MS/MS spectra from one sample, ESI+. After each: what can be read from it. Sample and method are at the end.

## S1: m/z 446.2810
(91.054;100) = C7H7+
(354.200;82)
(410.304;32) = C27H40NO2+ loss of HCl
(119.085;13) = C9H11+
(318.242;12) = C20H32NO2+
(116.107;8) = C6H14NO+
(135.103;5)
(92.057;5)
(353.205;5)
(133.064;4) = C9H9O+
(134.096;4)
Assignment: Tentative composition C27H41ClNO2+. Likely class: Benzene and substituted derivatives. This scan alone may not settle the call. Estimated probability 0.89. tR 5.0 min.

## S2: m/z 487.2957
(375.171;100) = C21H28O4P+
(319.108;55) = C17H20O4P+
(263.046;42) = C13H12O4P+
(431.233;19) = C25H36O4P+ loss of C4H8
(487.294;2) = C29H44O4P+ precursor
Assignment: [M+H]+ of C29H43O4P; best candidate, uncertain: CC(C)(C)c1cc2c(c(C(C)(C)C)c1)OP(=O)(O)Oc1c(cc(C(C)(C)C)cc1C(C)(C)C)C2. Likely class: Organic phosphoric acids and derivatives. Estimated probability 0.54. tR 6.0 min.
Structure candidates for C29H43O4P [M+H]+, most likely first: CC(C)(C)c1cc2c(c(C(C)(C)C)c1)OP(=O)(O)Oc1c(cc(C(C)(C)C)cc1C(C)(C)C)C2 (0.54); CC(C)(C)c1ccc2c(C(C)(C)C)c1Cc1c(C(C)(C)C)ccc(c1C(C)(C)C)OP(=O)(O)O2 (0.04); COP1(=O)Oc2c(cc(C(C)(C)C)cc2C(C)(C)C)-c2cc(C(C)(C)C)cc(C(C)(C)C)c2O1 (0.04); CC(C)(C)c1cc2c(c(C(C)(C)C)c1)Cc1c(cc(C(C)(C)C)cc1C(C)(C)C)OP(=O)(O)O2 (0.04); not listed (0.34)

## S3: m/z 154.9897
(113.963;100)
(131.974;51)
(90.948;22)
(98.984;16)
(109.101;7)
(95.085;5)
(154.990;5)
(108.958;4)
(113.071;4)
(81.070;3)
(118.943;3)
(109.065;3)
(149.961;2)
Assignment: Reads as inorganic or metal-containing ion. Estimated probability 0.80. tR 4.9 min.

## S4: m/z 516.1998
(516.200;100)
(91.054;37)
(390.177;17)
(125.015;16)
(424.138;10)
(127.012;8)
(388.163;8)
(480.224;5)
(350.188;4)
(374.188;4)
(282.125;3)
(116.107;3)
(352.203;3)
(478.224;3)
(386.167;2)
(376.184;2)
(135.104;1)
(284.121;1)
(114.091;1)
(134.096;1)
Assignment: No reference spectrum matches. No confident formula. Precursor loses HCl to 480.224. Small ions: 116.107 C6H14NO+, 91.054 C7H7+. Commonly read as 91.054 (benzyl or tropylium), though other structures fit. tR 5.1 min.

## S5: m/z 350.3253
(151.096;100) = C6H15O4+
(89.060;77)
(133.086;20)
(85.101;16) = C6H13+
(333.299;10) = C19H41O4+ loss of NH3
(107.070;7) = C4H11O3+
(81.070;6) = C6H9+
(95.085;2)
(277.216;2)
Assignment: [M+NH4]+ of C19H40O4; a weak lead is 2-[2-(2-tridecoxyethoxy)ethoxy]ethanol, CCCCCCCCCCCCCOCCOCCOCCO or something close to it. Likely class: Organooxygen compounds. Estimated probability 0.55. tR 6.0 min.
Structure candidates for C19H40O4 [M+NH4]+, most likely first: 2-[2-(2-tridecoxyethoxy)ethoxy]ethanol, CCCCCCCCCCCCCOCCOCCOCCO (0.55); 2-[2-[2-(11-methyldodecoxy)ethoxy]ethoxy]ethanol, CC(C)CCCCCCCCCCOCCOCCOCCO (0.07); not listed (0.38)

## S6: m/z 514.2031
(514.202;100) = C25H33NNaO9+ precursor
(91.054;41) = C7H7+
(422.140;30) = C18H25NNaO9+ loss of C7H8
(386.165;7)
(335.072;2) = C14H16NaO8+
(478.221;2)
(388.180;2)
(125.015;1)
(134.096;1)
(116.107;1)
Assignment: Tentative composition C25H33NNaO9+. This ion alone may not settle the call. Estimated probability 0.69. tR 5.2 min.

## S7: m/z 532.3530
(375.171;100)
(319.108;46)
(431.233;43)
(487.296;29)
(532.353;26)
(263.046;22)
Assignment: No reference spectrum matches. Ranked ion formulas (unconfirmed): C31H51NO4P+ 0.39. Precursor loses C2H7N to 487.296. tR 6.1 min.

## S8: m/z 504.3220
(375.171;100) = C21H28O4P+
(319.108;49) = C17H20O4P+
(431.233;38) = C25H36O4P+ loss of C4H11N
(263.046;25) = C13H12O4P+
(487.295;22) = C29H44O4P+ loss of NH3
Assignment: [M+NH4]+ of C29H43O4P; best candidate, uncertain: CC(C)(C)c1cc2c(c(C(C)(C)C)c1)OP(=O)(O)Oc1c(cc(C(C)(C)C)cc1C(C)(C)C)C2. Estimated probability 0.63. tR 6.1 min.
Structure candidates for C29H43O4P [M+NH4]+, most likely first: CC(C)(C)c1cc2c(c(C(C)(C)C)c1)OP(=O)(O)Oc1c(cc(C(C)(C)C)cc1C(C)(C)C)C2 (0.63); not listed (0.37)

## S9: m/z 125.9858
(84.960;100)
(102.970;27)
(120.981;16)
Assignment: Reads as calcium adduct ion (CaC3H4NO2+). Estimated probability 0.65. tR 5.0 min.

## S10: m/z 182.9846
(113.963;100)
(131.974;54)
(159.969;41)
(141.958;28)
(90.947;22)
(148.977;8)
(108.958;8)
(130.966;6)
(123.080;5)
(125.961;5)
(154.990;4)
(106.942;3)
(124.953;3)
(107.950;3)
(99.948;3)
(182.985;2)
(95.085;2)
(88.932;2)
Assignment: Reads as inorganic or metal-containing ion. Estimated probability 0.80. tR 5.2 min.

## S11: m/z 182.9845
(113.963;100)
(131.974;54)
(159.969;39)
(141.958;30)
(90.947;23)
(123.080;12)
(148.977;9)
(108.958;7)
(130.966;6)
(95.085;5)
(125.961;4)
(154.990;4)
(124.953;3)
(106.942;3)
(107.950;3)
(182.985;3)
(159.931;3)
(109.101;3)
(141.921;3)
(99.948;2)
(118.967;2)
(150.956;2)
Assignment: Reads as inorganic or metal-containing ion. Estimated probability 0.80. tR 5.7 min.

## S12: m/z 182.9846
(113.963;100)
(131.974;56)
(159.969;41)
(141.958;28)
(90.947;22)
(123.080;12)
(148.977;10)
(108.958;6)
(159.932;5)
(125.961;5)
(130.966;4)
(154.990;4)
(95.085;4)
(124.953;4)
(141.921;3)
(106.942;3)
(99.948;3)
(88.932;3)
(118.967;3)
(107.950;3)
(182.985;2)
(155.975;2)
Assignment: Reads as inorganic or metal-containing ion. Estimated probability 0.80. tR 5.9 min.

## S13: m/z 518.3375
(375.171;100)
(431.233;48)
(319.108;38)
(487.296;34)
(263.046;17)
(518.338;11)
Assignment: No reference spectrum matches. Ranked ion formulas (unconfirmed): C30H49NO4P+ 0.44. Precursor loses CH5N to 487.296. tR 6.0 min.

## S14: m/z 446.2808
(446.281;100) = C27H41ClNO2+ precursor
(354.219;32) = C20H33ClNO2+ loss of C7H8
(91.054;25) = C7H7+
(125.015;2) = C7H6Cl+
(267.150;1) = C16H24ClO+
(320.258;1)
(116.107;1)
Assignment: [M]+ of C27H41ClNO2; best candidate, uncertain: Strepthonium A, CC(C)(C)CC(C)(C)c1ccc(OCCOCC[N+](C)(C)Cc2ccccc2)c(Cl)c1. Likely class: Benzene and substituted derivatives. Estimated probability 0.65. tR 5.3 min.
Structure candidates for C27H41ClNO2 [M]+, most likely first: Strepthonium A, CC(C)(C)CC(C)(C)c1ccc(OCCOCC[N+](C)(C)Cc2ccccc2)c(Cl)c1 (0.65); not listed (0.35)

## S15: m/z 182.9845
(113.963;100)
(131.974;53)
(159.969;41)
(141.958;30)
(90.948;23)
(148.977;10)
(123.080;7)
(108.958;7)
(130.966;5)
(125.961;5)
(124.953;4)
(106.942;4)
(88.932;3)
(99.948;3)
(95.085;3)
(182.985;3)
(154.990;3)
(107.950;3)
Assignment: Reads as inorganic or metal-containing ion. Estimated probability 0.80. tR 5.0 min.

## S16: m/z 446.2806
(446.281;100) = C27H41ClNO2+ precursor
(354.219;35) = C20H33ClNO2+ loss of C7H8
(91.054;28) = C7H7+
(267.150;2) = C16H24ClO+
(334.155;1)
(116.107;1)
Assignment: [M]+ of C27H41ClNO2; best candidate, uncertain: Strepthonium A, CC(C)(C)CC(C)(C)c1ccc(OCCOCC[N+](C)(C)Cc2ccccc2)c(Cl)c1. Likely class: Benzene and substituted derivatives. Estimated probability 0.65. tR 5.2 min.
Structure candidates for C27H41ClNO2 [M]+, most likely first: Strepthonium A, CC(C)(C)CC(C)(C)c1ccc(OCCOCC[N+](C)(C)Cc2ccccc2)c(Cl)c1 (0.65); not listed (0.35)

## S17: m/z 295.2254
(277.215;100) = C18H29O2+ loss of H2O
(151.111;47) = C10H15O+
(93.070;38) = C7H9+
(95.049;32) = C6H7O+
(81.070;32) = C6H9+
(107.085;30) = C8H11+
(161.132;22) = C12H17+
(79.054;22) = C6H7+
(133.101;21) = C10H13+
(105.070;21) = C8H9+
(81.033;19) = C5H5O+
(95.085;19) = C7H11+
(147.117;18) = C11H15+
(109.101;16) = C8H13+
(121.101;16) = C9H13+
(135.116;15) = C10H15+
(149.132;15) = C11H17+
(91.054;13) = C7H7+
(125.096;12) = C8H13O+
(241.195;11) = C18H25+ loss of 3 H2O
(119.085;11) = C9H11+
(83.085;10) = C6H11+
Assignment: Tentatively the lipid FA 18:3;O (C18H30O3, [M+H]+). Estimated probability 0.55. tR 5.4 min.

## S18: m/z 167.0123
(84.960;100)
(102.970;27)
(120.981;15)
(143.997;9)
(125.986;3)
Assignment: Reads as inorganic or metal-containing ion. Estimated probability 0.80. tR 5.0 min.

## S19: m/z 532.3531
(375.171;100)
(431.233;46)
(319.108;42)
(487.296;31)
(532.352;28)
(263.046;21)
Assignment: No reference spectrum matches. Ranked ion formulas (unconfirmed): C31H51NO4P+ 0.42. Precursor loses C2H7N to 487.296. tR 6.0 min.

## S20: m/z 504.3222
(375.171;100) = C21H28O4P+
(319.108;43) = C17H20O4P+
(431.233;41) = C25H36O4P+ loss of C4H11N
(487.296;24) = C29H44O4P+ loss of NH3
(263.046;21) = C13H12O4P+
Assignment: [M+NH4]+ of C29H43O4P; best candidate, uncertain: CC(C)(C)c1cc2c(c(C(C)(C)C)c1)OP(=O)(O)Oc1c(cc(C(C)(C)C)cc1C(C)(C)C)C2. Estimated probability 0.63. tR 6.0 min.
Structure candidates for C29H43O4P [M+NH4]+, most likely first: CC(C)(C)c1cc2c(c(C(C)(C)C)c1)OP(=O)(O)Oc1c(cc(C(C)(C)C)cc1C(C)(C)C)C2 (0.63); not listed (0.37)

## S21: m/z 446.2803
(446.281;100) = C27H41ClNO2+ precursor
(354.219;32) = C20H33ClNO2+ loss of C7H8
(91.054;26) = C7H7+
(267.150;2) = C16H24ClO+
Assignment: [M]+ of C27H41ClNO2; best candidate, uncertain: Strepthonium A, CC(C)(C)CC(C)(C)c1ccc(OCCOCC[N+](C)(C)Cc2ccccc2)c(Cl)c1. Likely class: Benzene and substituted derivatives. Estimated probability 0.65. tR 5.4 min.
Structure candidates for C27H41ClNO2 [M]+, most likely first: Strepthonium A, CC(C)(C)CC(C)(C)c1ccc(OCCOCC[N+](C)(C)Cc2ccccc2)c(Cl)c1 (0.65); not listed (0.35)

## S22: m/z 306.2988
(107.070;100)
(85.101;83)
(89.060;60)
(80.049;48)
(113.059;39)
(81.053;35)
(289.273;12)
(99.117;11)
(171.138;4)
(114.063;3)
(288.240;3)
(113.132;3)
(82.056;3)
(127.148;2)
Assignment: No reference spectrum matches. No confident formula. Precursor loses NH3 to 289.273. Small ions: 107.070 C4H11O3+, 99.117 C7H15+, 89.060 C4H9O2+, 85.101 C6H13+, 80.049 C5H6N+. Commonly read as 89.060 (polyethylene glycol unit), though other structures fit. tR 5.9 min.

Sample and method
Source: Homo sapiens
Acquired on: Q Exactive
Preparation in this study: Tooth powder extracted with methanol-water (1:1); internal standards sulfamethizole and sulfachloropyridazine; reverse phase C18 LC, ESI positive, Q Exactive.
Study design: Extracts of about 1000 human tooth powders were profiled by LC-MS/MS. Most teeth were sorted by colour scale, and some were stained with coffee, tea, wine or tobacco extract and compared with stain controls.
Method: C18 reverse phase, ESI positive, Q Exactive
Extract: methanol-water (1:1)
Clinical group: no disease reported
Material: tooth powder
Project: phase2 1000 teeth
